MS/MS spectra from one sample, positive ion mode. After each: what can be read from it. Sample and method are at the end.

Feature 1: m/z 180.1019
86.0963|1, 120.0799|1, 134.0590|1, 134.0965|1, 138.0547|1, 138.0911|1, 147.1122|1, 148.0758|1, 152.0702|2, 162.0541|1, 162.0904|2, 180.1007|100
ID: Ion C10H14NO2+, likely [M+H]+ of C10H13NO2; structure open. Estimated probability 0.74. Retention time: 1.0 min.
Peak assignments: 120.0799 = C8H10N+ | 134.0590 = C8H8NO+ | 134.0965 = C9H12N+ | 138.0547 = C7H8NO2+ | 138.0911 = C8H12NO+ | 148.0758 = C9H10NO+ | 152.0702 = C8H10NO2+ | 162.0904 = C10H12NO+ | 180.1007 = C10H14NO2+ precursor

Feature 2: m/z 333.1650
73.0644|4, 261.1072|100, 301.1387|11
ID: Losses from the precursor: CH4O to 301.1387. Ranked ion formulas (unconfirmed): C14H25N2O7+ 0.71. The first would be C14H24N2O7 as [M+H]+. Under C14H25N2O7+: fragment formulas: 301.1387 C13H21N2O6+, 261.1072 C10H17N2O6+. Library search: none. Retention time: 1.1 min.

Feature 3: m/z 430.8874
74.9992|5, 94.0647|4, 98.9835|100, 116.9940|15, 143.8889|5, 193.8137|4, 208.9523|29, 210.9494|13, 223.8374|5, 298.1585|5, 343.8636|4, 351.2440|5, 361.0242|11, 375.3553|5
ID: Likely inorganic or metal-containing ion. Estimated probability 0.80. Retention time: 0.6 min.

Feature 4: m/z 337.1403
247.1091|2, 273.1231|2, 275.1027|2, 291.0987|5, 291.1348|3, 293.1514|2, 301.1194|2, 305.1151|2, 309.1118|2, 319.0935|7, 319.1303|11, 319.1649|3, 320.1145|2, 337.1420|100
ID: Losses from the precursor: 2 H2O to 301.1194, CH2O2 to 291.1348, C2H6O to 291.0987, CH2O2 + H2O to 273.1231. No confident formula. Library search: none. Retention time: 1.2 min.

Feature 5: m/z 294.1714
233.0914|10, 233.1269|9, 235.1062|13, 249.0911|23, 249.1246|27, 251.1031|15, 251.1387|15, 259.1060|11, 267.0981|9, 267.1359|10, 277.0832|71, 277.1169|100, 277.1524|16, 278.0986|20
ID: Likely metal adduct ion. Estimated probability 0.71. Retention time: 1.2 min.

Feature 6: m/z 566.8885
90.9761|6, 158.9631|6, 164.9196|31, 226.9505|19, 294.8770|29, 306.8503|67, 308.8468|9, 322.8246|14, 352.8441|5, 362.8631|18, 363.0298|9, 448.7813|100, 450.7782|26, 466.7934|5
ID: Likely inorganic or metal-containing ion. Estimated probability 0.80. Retention time: 0.6 min.

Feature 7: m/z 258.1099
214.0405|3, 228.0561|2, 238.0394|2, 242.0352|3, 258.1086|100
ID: Tentative composition C8H21NO6P+. A better scan would help confirm this. Retention time: 0.6 min.

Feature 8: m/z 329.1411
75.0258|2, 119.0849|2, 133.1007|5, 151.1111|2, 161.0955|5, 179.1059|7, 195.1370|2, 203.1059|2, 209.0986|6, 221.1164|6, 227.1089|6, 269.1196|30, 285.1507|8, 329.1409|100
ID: Losses from the precursor: CO2 to 285.1507, C2H4O2 to 269.1196. Ranked ion formulas (unconfirmed): C16H25O5S+ 0.90. Under C16H25O5S+: peaks explained: 285.1507 C15H25O3S+, 269.1196 C14H21O3S+, 227.1089 C12H19O2S+, 221.1164 C13H17O3+, 209.0986 C12H17OS+, 203.1059 C13H15O2+, 195.1370 C12H19O2+, 179.1059 C11H15O2+, 161.0955 C11H13O+, 151.1111 C10H15O+, 133.1007 C10H13+, 119.0849 C9H11+, 75.0258 C3H7S+. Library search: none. Retention time: 0.7 min.

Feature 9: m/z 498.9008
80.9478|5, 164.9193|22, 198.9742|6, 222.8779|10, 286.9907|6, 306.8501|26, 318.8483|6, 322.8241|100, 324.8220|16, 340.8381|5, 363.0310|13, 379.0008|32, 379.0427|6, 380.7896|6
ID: Likely inorganic or metal-containing ion. Estimated probability 0.80. Retention time: 0.6 min.

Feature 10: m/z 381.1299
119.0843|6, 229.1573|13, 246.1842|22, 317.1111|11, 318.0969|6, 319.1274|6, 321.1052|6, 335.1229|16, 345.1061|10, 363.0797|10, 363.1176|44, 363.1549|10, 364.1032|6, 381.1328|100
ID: Likely metal adduct ion. Estimated probability 0.64. Retention time: 1.2 min.

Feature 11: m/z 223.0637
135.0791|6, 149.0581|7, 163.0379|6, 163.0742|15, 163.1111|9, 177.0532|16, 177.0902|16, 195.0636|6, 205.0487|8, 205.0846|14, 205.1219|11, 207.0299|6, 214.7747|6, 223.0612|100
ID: Reads as calcium adduct ion (CaC10H15O3+). Estimated probability 0.66. Retention time: 0.1 min.

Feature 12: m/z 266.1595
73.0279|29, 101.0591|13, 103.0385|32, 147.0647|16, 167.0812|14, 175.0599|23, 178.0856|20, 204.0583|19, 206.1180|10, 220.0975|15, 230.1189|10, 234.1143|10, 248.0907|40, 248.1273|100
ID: Low-mass fragments fit 167.0812 C8H11N2O2+, 147.0647 C6H11O4+, 103.0385 C4H7O3+, 101.0591 C5H9O2+, 73.0279 C3H5O2+. No confident formula. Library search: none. Retention time: 0.7 min.

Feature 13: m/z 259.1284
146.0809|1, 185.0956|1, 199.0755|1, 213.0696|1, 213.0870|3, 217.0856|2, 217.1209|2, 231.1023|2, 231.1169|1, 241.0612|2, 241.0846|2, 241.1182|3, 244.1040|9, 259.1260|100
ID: Losses from the precursor: H2O to 241.1182, C2H6O to 213.0870. Low-mass fragments fit 146.0809 C6H12NO3+. No confident formula. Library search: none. Retention time: 0.9 min.

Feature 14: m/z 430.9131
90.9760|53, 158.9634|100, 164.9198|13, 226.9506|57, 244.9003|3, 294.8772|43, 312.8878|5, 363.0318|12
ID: Reads as salt cluster ion (C6H6O12Na7+). Estimated probability 0.84. Retention time: 0.6 min.

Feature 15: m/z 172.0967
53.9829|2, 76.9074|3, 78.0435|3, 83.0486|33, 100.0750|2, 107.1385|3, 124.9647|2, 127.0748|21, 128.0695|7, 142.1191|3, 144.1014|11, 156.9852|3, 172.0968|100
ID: Ion C8H14NO3+, likely [M+H]+ of C8H13NO3; structure open. Estimated probability 0.83. Retention time: 0.3 min.
Peak assignments: 83.0486 = C5H7O+ | 100.0750 = C5H10NO+ | 127.0748 = C7H11O2+ | 128.0695 = C6H10NO2+ | 144.1014 = C7H14NO2+ | 172.0968 = C8H14NO3+ precursor
Candidates for C8H13NO3 [M+H]+, with the chance of each: 35% 1,4-dioxa-8-azaspiro[4.5]decane-8-carbaldehyde, O=CN1CCC2(CC1)OCCO2 | 7% 1,4-dioxa-9-azaspiro[4.5]decane-9-carbaldehyde, O=CN1CCCC2(C1)OCCO2 | 58% not listed

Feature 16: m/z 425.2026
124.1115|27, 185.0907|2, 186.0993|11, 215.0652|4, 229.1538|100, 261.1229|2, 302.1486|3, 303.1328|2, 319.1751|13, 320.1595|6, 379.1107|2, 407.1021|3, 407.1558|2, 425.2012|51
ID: Ranked ion formulas (unconfirmed): C19H29N4O7+ 0.88. The first would be C19H28N4O7 as [M+H]+. Under C19H29N4O7+: assigned ions: 320.1595 C16H22N3O4+, 319.1751 C16H23N4O3+, 229.1538 C11H21N2O3+, 215.0652 C8H11N2O5+, 124.1115 C8H14N+. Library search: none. Retention time: 1.0 min.

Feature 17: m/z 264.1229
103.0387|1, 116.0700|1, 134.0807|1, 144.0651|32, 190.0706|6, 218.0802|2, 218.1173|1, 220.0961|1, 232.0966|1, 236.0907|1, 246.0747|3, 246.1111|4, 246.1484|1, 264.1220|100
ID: Ion C14H18NO4+, likely [M+H]+ of C14H17NO4; structure open. Estimated probability 0.76. Retention time: 1.2 min.
Peak assignments: 144.0651 = C6H10NO3+ | 218.0802 = C12H12NO3+ | 246.1111 = C14H16NO3+ | 264.1220 = C14H18NO4+ precursor
Candidates for C14H17NO4 [M+H]+, with the chance of each: 31% 2-morpholin-4-yl-4-oxo-4-phenylbutanoic acid, O=C(CC(C(=O)O)N1CCOCC1)c1ccccc1 | 69% not listed

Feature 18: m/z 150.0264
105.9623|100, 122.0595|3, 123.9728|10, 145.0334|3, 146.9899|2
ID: Likely inorganic or metal-containing ion. Estimated probability 0.65. Retention time: 0.6 min.

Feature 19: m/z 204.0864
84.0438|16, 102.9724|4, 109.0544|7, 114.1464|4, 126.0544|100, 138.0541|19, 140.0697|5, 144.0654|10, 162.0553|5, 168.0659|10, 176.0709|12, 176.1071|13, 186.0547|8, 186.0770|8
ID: Ranked ion formulas (unconfirmed): C8H14NO5+ 0.72. Under C8H14NO5+: fragments: 144.0654 C6H10NO3+, 140.0697 C7H10NO2+, 138.0541 C7H8NO2+, 126.0544 C6H8NO2+, 84.0438 C4H6NO+. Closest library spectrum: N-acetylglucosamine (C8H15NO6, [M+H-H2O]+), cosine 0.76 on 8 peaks; too weak to name it. Retention time: 0.8 min.

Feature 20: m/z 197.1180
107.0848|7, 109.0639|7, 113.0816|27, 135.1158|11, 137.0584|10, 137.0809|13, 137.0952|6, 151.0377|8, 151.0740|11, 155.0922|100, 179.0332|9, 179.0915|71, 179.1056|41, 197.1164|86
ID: Low-mass fragments fit 137.0952 C9H13O+, 135.1158 C10H15+, 109.0639 C7H9O+, 107.0848 C8H11+. No confident formula. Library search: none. Retention time: 0.2 min.

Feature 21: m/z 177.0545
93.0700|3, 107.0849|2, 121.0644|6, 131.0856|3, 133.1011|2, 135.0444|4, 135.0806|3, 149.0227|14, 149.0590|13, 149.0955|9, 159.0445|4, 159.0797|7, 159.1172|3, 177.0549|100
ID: Tentatively Monoethyl phthalate, CCOC(=O)c1ccccc1C(=O)O or a related isomer (C10H10O4, [M+H-H2O]+). Estimated probability 0.68. Retention time: 0.4 min.
Peak assignments: 93.0700 = C7H9+ | 121.0644 = C8H9O+ | 135.0444 = C8H7O2+ | 149.0227 = C8H5O3+ | 149.0590 = C9H9O2+ | 177.0549 = C10H9O3+ precursor
Candidates for C10H10O4 [M+H-H2O]+, with the chance of each: 23% Monoethyl phthalate, CCOC(=O)c1ccccc1C(=O)O | 77% not listed

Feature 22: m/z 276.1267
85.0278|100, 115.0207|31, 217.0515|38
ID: Tentative composition C12H22NO4S+. Estimated probability 0.88. Retention time: 0.7 min.
Peak assignments: 85.0278 = C4H5O2+ | 115.0207 = C5H7OS+ | 217.0515 = C9H13O4S+

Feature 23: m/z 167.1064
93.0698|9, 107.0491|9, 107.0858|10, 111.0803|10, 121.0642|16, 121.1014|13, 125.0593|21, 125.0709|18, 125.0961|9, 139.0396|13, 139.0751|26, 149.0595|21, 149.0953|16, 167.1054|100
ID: Ion C10H15O2+, likely [M+H]+ of C10H14O2; structure open. Estimated probability 0.79. Retention time: 0.6 min.
Peak assignments: 93.0698 = C7H9+ | 107.0491 = C7H7O+ | 107.0858 = C8H11+ | 111.0803 = C7H11O+ | 121.0642 = C8H9O+ | 121.1014 = C9H13+ | 125.0593 = C7H9O2+ | 125.0961 = C8H13O+ | 139.0751 = C8H11O2+ | 149.0953 = C10H13O+ | 167.1054 = C10H15O2+ precursor

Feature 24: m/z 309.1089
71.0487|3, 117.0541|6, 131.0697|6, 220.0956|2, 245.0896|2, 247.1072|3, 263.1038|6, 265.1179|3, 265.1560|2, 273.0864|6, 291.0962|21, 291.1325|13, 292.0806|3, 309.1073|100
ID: Ion C14H17N2O6+, likely [M+H]+ of C14H16N2O6; structure open. A better scan would help confirm this. Estimated probability 0.75. Retention time: 1.2 min.
Peak assignments: 71.0487 = C4H7O+ | 117.0541 = C5H9O3+ | 131.0697 = C6H11O3+ | 220.0956 = C12H14NO3+ | 247.1072 = C13H15N2O3+ | 265.1179 = C13H17N2O4+ | 273.0864 = C14H13N2O4+ | 291.0962 = C14H15N2O5+ | 292.0806 = C14H14NO6+ | 309.1073 = C14H17N2O6+ precursor

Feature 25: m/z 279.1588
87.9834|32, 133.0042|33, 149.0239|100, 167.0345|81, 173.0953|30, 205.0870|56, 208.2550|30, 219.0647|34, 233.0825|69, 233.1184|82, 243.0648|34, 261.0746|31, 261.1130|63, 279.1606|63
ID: Ion formula C16H23O4+; adduct and structure open. A better scan would help confirm this. Retention time: 0.1 min.

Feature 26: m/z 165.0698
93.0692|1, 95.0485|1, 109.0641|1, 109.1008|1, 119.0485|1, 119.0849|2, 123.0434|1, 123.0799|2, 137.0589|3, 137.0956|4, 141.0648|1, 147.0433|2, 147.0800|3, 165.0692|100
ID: No confident formula. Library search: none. Retention time: 0.8 min.

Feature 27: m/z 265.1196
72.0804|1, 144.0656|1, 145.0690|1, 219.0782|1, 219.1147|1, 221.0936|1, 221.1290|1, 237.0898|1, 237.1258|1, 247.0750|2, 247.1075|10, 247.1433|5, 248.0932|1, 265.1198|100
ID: Reads as calcium adduct ion (CaC10H22N2O2Na+). Estimated probability 0.59. Retention time: 1.2 min.

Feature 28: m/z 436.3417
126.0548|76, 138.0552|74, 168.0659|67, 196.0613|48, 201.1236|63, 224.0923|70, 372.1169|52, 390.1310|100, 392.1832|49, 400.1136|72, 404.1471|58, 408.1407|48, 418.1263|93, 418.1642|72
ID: Tentative composition C26H46NO4+. Retention time: 0.9 min.

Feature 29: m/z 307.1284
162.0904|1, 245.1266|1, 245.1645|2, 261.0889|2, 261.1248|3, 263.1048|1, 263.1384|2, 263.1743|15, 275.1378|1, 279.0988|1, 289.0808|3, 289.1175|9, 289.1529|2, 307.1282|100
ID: Tentative composition C15H19N2O5+. Retention time: 1.1 min.

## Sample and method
Source given for the study: environmental samples
Mass spectrometer: LTQ Orbitrap Elite
Extract: PPL solid-phase extraction
Material: seawater dissolved organic matter
Setting: coastal pier, diel sampling
Method: positive mode DDA LC-MS/MS, LTQ Orbitrap Elite
Project: Scripps Diel Pier Study 2022 DOM Positive Mode
